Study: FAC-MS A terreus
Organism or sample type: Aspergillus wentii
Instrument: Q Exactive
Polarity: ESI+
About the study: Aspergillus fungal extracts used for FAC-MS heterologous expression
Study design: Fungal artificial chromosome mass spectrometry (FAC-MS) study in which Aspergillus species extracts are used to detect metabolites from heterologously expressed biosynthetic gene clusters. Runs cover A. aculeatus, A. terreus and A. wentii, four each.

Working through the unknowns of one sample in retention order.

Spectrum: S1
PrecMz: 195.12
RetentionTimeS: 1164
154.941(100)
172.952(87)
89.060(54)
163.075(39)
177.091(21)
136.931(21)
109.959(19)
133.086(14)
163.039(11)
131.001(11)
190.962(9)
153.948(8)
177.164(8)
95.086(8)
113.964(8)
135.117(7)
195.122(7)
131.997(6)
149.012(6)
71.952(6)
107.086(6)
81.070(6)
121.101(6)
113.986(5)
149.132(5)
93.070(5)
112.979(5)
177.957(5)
Low-mass fragments fit 149.132 C11H17+, 135.117 C10H15+, 121.101 C9H13+, 107.086 C8H11+, 95.086 C7H11+.

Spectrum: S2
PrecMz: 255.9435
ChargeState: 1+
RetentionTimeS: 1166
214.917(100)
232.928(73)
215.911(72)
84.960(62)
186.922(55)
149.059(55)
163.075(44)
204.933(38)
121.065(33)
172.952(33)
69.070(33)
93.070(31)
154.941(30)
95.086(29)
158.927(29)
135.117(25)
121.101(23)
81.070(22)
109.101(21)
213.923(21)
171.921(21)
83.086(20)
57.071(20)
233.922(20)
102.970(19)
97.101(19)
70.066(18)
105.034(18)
Not annotated.

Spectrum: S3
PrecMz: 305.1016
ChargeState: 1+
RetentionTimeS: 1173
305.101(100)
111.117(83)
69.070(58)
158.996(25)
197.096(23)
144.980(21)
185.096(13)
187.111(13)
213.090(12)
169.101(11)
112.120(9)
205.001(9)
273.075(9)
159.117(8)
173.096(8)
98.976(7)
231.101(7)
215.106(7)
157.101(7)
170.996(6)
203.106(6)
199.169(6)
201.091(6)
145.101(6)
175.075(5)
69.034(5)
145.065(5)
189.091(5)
Low-mass fragments fit 169.101 C13H13+, 159.117 C12H15+, 157.101 C12H13+, 145.101 C11H13+, 111.117 C8H15+.

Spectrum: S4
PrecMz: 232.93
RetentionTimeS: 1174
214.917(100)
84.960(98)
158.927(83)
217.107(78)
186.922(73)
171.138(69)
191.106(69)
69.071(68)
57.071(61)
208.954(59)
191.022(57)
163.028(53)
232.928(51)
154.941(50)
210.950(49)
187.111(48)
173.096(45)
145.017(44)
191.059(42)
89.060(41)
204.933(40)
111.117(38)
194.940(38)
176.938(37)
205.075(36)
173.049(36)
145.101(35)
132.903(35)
No annotation.

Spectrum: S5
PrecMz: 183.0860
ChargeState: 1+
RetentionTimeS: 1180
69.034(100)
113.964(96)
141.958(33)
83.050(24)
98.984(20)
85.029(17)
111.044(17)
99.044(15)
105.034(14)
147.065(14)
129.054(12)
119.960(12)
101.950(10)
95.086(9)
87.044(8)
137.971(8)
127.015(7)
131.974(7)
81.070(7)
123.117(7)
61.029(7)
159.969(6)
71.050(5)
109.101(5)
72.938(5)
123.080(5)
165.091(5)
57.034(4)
Low-mass fragments fit 95.086 C7H11+.

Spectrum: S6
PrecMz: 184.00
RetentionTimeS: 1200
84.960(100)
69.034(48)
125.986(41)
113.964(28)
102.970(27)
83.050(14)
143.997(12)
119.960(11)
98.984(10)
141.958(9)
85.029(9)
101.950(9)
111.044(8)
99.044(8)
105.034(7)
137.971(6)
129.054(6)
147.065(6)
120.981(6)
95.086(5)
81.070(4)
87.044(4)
Unassigned.

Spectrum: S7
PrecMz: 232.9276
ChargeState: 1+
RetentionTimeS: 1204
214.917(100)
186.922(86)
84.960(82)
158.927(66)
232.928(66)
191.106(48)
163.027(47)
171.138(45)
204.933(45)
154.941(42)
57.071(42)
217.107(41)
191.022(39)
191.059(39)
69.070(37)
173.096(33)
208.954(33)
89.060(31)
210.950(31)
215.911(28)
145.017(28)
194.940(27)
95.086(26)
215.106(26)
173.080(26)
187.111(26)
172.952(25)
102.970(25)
Unknown.

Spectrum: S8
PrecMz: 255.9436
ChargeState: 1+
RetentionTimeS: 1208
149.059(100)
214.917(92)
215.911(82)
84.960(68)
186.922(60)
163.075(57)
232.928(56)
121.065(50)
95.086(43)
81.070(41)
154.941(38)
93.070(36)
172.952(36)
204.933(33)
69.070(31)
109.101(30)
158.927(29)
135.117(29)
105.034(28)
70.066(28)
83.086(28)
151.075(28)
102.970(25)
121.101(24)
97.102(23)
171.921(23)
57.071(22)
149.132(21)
Unknown.

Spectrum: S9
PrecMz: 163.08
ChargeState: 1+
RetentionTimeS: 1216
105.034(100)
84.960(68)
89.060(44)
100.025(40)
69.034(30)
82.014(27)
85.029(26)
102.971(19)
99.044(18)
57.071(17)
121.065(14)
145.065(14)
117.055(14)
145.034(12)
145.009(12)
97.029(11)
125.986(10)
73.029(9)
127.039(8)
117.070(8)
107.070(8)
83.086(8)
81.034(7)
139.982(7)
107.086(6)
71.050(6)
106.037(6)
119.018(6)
No annotation.

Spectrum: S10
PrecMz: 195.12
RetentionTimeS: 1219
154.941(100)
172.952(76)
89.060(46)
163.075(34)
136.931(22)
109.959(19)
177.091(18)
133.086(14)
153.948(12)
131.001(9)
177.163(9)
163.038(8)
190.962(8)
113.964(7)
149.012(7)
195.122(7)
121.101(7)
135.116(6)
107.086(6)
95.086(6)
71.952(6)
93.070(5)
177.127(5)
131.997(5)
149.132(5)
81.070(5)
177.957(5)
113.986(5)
Low-mass fragments fit 149.132 C11H17+, 135.116 C10H15+, 121.101 C9H13+, 107.086 C8H11+, 95.086 C7H11+, 93.070 C7H9+.

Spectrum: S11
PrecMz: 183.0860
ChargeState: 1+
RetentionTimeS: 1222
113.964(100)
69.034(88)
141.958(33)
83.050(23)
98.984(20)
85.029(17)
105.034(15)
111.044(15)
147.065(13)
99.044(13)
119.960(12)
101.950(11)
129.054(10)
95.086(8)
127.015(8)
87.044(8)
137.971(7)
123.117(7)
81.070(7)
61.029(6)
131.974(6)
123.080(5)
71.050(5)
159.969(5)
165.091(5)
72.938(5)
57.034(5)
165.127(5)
Low-mass fragments fit 95.086 C7H11+, 83.050 C5H7O+.

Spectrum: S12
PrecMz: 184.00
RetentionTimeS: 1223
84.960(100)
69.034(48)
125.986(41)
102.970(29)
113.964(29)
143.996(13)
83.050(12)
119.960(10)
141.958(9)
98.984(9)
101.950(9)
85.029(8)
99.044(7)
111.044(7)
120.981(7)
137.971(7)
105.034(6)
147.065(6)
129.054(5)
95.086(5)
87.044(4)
Unassigned.

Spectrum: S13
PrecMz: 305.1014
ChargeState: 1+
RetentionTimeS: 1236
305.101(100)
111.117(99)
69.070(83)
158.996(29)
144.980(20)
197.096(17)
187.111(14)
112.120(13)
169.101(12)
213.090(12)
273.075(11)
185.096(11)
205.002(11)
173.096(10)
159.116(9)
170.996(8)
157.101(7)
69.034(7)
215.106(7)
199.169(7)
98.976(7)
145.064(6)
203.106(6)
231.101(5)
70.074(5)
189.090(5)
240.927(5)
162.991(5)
Low-mass fragments fit 173.096 C12H13O+, 169.101 C13H13+, 159.116 C12H15+, 157.101 C12H13+, 111.117 C8H15+.

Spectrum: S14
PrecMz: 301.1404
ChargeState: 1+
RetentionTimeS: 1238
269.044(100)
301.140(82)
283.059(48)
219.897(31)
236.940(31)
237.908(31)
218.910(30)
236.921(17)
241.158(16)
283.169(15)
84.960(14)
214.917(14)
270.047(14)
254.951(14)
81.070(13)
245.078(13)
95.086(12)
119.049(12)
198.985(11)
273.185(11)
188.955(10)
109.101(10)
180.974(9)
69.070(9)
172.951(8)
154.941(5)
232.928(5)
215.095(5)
Low-mass fragments fit 109.101 C8H13+, 95.086 C7H11+.

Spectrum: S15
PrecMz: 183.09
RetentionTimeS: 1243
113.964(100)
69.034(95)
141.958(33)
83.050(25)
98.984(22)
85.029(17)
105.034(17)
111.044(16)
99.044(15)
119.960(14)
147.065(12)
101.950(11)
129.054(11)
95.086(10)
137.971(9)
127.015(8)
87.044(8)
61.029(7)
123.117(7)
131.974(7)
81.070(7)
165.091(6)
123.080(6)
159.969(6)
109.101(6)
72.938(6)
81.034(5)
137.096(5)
Low-mass fragments fit 129.054 C6H9O3+, 123.080 C8H11O+, 111.044 C6H7O2+, 109.101 C8H13+.

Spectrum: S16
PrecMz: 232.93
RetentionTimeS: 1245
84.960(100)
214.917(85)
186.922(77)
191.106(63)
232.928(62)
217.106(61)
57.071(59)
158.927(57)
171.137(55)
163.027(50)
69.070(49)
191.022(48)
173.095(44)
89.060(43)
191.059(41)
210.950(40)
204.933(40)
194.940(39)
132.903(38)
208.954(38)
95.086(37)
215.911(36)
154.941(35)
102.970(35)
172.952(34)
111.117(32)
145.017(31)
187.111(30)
No annotation.

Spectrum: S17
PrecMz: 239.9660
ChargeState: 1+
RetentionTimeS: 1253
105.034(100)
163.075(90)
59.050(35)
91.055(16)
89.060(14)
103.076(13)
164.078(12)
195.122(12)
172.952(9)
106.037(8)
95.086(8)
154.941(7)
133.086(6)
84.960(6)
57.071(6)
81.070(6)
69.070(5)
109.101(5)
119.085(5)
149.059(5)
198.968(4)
Unknown.

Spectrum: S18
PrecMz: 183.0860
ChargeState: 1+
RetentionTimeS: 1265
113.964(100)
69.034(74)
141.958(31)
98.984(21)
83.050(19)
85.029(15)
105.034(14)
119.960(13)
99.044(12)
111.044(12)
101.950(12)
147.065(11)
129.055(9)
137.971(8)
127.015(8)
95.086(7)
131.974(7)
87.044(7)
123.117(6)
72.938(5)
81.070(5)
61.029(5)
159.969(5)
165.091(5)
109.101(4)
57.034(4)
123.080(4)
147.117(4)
Low-mass fragments fit 95.086 C7H11+.

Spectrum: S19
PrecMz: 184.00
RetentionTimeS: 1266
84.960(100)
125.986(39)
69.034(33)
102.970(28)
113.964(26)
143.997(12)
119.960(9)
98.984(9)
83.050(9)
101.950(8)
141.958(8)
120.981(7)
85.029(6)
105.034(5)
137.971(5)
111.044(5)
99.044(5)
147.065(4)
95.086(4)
Unassigned.
